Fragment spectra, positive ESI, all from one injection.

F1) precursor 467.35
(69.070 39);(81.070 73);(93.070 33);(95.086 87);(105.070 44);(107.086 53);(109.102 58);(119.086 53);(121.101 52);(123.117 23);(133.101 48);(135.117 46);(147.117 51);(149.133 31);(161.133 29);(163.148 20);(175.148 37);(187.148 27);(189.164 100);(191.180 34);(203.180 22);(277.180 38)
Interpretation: Fragments with one fitting formula: 163.148 C12H19+, 161.133 C12H17+, 149.133 C11H17+, 123.117 C9H15+, 119.086 C9H11+, 109.102 C8H13+, 107.086 C8H11+, 105.070 C8H9+, 95.086 C7H11+, 93.070 C7H9+, 81.070 C6H9+, 69.070 C5H9+. Retention time: 7.5 min.

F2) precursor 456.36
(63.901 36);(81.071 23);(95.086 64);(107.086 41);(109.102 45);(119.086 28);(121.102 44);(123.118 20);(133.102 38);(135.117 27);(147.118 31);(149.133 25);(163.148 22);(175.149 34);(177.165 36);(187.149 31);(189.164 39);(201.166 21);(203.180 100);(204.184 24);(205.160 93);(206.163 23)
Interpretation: Fragments with one fitting formula: 163.148 C12H19+, 149.133 C11H17+, 123.118 C9H15+, 119.086 C9H11+, 109.102 C8H13+, 107.086 C8H11+, 95.086 C7H11+, 81.071 C6H9+. Retention time: 7.4 min.

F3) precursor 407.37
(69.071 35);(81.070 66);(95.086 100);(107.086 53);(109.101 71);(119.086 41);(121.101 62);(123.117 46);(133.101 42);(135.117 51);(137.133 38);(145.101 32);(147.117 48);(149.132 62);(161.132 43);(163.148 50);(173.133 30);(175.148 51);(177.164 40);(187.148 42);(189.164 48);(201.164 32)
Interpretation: Fragments with one fitting formula: 173.133 C13H17+, 163.148 C12H19+, 161.132 C12H17+, 149.132 C11H17+, 137.133 C10H17+, 123.117 C9H15+, 119.086 C9H11+, 109.101 C8H13+, 107.086 C8H11+, 95.086 C7H11+, 81.070 C6H9+, 69.071 C5H9+. Retention time: 7.4 min.

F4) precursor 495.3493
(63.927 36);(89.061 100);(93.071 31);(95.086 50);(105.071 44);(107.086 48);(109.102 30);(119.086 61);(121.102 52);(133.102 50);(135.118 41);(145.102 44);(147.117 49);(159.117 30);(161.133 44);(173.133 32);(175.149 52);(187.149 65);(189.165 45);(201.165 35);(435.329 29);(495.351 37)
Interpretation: Fragments with one fitting formula: 173.133 C13H17+, 161.133 C12H17+, 159.117 C12H15+, 119.086 C9H11+, 105.071 C8H9+. Retention time: 7.4 min.

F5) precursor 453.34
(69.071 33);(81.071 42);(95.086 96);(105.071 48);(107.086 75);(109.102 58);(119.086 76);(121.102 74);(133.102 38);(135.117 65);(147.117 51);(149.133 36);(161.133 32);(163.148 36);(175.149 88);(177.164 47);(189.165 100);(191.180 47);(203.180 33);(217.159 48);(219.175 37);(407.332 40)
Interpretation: Fragments with one fitting formula: 163.148 C12H19+, 161.133 C12H17+, 149.133 C11H17+, 119.086 C9H11+, 109.102 C8H13+, 107.086 C8H11+, 105.071 C8H9+, 95.086 C7H11+. Retention time: 7.4 min.

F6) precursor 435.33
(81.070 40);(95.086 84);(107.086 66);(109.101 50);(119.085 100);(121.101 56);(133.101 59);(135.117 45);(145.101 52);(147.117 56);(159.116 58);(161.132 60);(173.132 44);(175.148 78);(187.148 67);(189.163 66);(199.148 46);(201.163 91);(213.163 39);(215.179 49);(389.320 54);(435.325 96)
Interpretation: Fragments with one fitting formula: 173.132 C13H17+, 161.132 C12H17+, 159.116 C12H15+, 119.085 C9H11+, 109.101 C8H13+, 107.086 C8H11+, 95.086 C7H11+, 81.070 C6H9+. Retention time: 7.4 min.

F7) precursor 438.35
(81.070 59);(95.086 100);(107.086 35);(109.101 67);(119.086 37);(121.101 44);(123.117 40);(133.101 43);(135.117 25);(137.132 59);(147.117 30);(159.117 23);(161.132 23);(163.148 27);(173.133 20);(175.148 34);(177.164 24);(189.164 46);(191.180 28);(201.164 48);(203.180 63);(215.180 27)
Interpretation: Fragments with one fitting formula: 173.133 C13H17+, 163.148 C12H19+, 161.132 C12H17+, 159.117 C12H15+, 137.132 C10H17+, 123.117 C9H15+, 119.086 C9H11+, 109.101 C8H13+, 107.086 C8H11+, 95.086 C7H11+, 81.070 C6H9+. Retention time: 7.4 min.

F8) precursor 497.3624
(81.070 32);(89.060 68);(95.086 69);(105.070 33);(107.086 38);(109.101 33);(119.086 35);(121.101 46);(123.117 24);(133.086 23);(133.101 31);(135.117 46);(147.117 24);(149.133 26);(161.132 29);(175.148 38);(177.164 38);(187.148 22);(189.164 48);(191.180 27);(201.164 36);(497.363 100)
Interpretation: Fragments with one fitting formula: 161.132 C12H17+, 149.133 C11H17+, 123.117 C9H15+, 119.086 C9H11+, 109.101 C8H13+, 107.086 C8H11+, 105.070 C8H9+, 95.086 C7H11+, 89.060 C4H9O2+, 81.070 C6H9+. Commonly read as 89.060 (polyethylene glycol unit), though other structures fit. Retention time: 7.4 min.

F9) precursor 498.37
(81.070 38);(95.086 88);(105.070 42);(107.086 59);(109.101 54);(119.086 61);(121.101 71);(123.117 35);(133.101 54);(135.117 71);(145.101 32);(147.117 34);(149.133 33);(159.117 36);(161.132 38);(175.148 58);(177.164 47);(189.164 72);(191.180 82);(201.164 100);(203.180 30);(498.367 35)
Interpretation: Fragments with one fitting formula: 161.132 C12H17+, 159.117 C12H15+, 149.133 C11H17+, 123.117 C9H15+, 119.086 C9H11+, 109.101 C8H13+, 107.086 C8H11+, 105.070 C8H9+, 95.086 C7H11+, 81.070 C6H9+. Retention time: 7.5 min.

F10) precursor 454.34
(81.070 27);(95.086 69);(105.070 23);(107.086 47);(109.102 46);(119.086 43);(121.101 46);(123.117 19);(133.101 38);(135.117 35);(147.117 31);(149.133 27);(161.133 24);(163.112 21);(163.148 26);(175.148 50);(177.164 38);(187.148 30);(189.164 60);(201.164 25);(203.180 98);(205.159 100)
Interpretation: Best ion formula, uncertain: C30H45O3+. The selected precursor is its M+1 isotope peak. Estimated probability 0.88. Retention time: 7.4 min.

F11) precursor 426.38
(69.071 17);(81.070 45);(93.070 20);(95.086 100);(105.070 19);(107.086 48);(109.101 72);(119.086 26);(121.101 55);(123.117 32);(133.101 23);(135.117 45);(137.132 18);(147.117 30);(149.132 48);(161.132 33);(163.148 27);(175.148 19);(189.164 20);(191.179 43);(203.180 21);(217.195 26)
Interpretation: Fragments with one fitting formula: 163.148 C12H19+, 161.132 C12H17+, 149.132 C11H17+, 137.132 C10H17+, 123.117 C9H15+, 119.086 C9H11+, 109.101 C8H13+, 107.086 C8H11+, 105.070 C8H9+, 95.086 C7H11+, 93.070 C7H9+, 81.070 C6H9+, 69.071 C5H9+. Retention time: 7.4 min.

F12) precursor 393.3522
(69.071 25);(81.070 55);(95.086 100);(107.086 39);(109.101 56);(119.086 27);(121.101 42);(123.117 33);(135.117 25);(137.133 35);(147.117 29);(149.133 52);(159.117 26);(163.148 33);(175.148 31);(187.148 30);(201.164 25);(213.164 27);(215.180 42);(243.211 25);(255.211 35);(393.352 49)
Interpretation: Fragments with one fitting formula: 163.148 C12H19+, 159.117 C12H15+, 149.133 C11H17+, 137.133 C10H17+, 123.117 C9H15+, 119.086 C9H11+, 109.101 C8H13+, 107.086 C8H11+, 95.086 C7H11+, 81.070 C6H9+, 69.071 C5H9+. Retention time: 7.5 min.

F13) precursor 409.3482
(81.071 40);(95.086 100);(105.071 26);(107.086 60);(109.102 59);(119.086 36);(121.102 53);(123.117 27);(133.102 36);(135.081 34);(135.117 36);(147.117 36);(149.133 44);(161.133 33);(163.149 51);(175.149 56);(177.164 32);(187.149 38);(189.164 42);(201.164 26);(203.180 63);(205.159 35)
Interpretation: Fragments with one fitting formula: 163.149 C12H19+, 161.133 C12H17+, 149.133 C11H17+, 135.081 C9H11O+, 123.117 C9H15+, 119.086 C9H11+, 109.102 C8H13+, 107.086 C8H11+, 105.071 C8H9+, 95.086 C7H11+. Retention time: 7.4 min.

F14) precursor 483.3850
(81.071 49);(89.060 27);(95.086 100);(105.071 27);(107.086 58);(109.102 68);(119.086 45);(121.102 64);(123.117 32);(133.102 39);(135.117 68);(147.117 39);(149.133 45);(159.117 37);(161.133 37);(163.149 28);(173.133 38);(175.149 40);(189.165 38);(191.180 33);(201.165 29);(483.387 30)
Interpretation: Fragments with one fitting formula: 163.149 C12H19+, 161.133 C12H17+, 159.117 C12H15+, 149.133 C11H17+, 123.117 C9H15+, 119.086 C9H11+, 109.102 C8H13+, 107.086 C8H11+, 89.060 C4H9O2+. Commonly read as 89.060 (polyethylene glycol unit), though other structures fit. Retention time: 7.4 min.

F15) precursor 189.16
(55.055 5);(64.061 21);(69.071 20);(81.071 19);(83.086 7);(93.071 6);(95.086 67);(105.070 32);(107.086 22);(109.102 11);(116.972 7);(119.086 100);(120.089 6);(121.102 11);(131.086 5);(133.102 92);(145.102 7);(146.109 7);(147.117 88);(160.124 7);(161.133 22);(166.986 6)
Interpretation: The ion at 95.086 would be the monomer if this is a proton-bound dimer. Fragments with one fitting formula: 83.086 C6H11+. Retention time: 7.4 min.

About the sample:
Organism or sample type: Euphorbiaceae
Mass spectrometer: Q-Exactive Plus
Study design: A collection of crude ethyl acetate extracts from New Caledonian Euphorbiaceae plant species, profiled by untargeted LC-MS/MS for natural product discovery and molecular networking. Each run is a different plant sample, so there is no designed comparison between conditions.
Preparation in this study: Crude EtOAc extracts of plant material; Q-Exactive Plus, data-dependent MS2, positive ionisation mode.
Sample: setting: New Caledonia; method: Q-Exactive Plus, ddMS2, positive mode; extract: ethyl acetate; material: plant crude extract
Study: New Caledonian Euphorbiaceae part1
Tags: euphorbiaceae, new-caledonia
MassIVE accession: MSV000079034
